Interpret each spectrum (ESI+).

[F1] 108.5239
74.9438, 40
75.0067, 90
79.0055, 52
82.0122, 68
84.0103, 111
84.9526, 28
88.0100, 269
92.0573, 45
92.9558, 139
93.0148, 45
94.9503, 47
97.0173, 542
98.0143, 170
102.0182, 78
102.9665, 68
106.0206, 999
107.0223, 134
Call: Unassigned. RT = 373 s

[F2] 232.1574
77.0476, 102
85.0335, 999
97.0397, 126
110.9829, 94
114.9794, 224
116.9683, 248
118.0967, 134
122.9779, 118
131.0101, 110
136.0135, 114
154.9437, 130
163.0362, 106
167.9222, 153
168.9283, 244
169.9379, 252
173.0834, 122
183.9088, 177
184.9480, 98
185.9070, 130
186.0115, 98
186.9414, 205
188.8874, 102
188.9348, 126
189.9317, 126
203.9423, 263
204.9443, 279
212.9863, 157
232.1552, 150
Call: Losses from the precursor: C3H9N to 173.0834. RT = 96 s

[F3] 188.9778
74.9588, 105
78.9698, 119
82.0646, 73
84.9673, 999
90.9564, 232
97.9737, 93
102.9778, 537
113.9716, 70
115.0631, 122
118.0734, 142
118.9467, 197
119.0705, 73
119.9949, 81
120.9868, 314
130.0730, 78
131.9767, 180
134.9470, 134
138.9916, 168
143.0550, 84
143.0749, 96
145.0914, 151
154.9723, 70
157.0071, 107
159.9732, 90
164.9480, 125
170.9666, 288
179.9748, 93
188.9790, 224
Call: Losses from the precursor: 3 H2O to 134.9470, C3H2O3 to 102.9778. RT = 130 s

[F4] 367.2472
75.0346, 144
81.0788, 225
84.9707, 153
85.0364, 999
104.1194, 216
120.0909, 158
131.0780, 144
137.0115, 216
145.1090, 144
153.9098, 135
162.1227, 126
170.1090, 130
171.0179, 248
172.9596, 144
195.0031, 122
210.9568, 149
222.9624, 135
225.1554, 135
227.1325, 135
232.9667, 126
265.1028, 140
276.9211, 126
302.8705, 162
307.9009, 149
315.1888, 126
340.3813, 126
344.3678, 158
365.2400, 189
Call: No annotation. RT = 189 s

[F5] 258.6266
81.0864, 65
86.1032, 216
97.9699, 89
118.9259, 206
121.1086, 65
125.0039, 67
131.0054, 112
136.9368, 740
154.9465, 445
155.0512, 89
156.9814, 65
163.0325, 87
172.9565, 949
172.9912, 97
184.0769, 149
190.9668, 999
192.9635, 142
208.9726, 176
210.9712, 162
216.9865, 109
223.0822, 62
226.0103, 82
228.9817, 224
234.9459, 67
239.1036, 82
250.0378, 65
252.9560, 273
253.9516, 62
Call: Reads as inorganic or metal-containing ion. Estimated probability 0.80. RT = 202 s

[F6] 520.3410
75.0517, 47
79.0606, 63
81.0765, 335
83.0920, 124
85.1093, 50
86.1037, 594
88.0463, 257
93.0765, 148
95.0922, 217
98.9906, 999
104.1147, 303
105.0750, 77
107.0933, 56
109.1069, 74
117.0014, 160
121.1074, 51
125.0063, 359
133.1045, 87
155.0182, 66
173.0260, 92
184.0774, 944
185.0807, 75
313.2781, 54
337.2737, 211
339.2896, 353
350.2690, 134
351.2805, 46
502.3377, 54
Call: Ion formula probably C26H51NO7P+. Much of the strong signal is not assigned to this ion. RT = 242 s

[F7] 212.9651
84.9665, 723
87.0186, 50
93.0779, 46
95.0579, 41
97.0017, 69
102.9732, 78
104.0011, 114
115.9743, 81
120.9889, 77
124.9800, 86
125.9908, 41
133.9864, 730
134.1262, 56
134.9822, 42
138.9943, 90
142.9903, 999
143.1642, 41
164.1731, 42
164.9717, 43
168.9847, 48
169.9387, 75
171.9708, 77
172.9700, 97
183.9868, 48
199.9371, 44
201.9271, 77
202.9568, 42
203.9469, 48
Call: Reads as inorganic or metal-containing ion. Estimated probability 0.80. RT = 95 s

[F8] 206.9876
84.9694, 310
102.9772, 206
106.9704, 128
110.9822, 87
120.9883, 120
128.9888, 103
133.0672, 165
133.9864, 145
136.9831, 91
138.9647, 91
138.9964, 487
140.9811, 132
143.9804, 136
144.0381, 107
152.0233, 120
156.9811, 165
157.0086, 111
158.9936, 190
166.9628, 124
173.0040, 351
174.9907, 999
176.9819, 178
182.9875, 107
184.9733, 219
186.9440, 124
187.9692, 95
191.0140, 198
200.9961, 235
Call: Losses from the precursor: C3H2O3 to 120.9883. RT = 79 s

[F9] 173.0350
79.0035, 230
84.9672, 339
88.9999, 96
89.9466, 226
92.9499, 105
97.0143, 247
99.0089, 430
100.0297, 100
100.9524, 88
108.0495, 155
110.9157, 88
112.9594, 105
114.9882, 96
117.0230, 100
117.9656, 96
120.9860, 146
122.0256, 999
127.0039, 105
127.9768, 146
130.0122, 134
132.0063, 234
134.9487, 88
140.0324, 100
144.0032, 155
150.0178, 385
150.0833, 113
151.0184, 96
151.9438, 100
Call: Losses from the precursor: C2H7N to 127.9768. RT = 394 s

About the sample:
MS platform: impact
Study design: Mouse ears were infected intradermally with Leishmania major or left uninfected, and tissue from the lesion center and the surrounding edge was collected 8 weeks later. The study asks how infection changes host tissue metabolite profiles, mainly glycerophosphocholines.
Method: aqueous extract, LC-MS positive
Run type: pooled QC
Project: Leishmania major ear infection Apr 2017
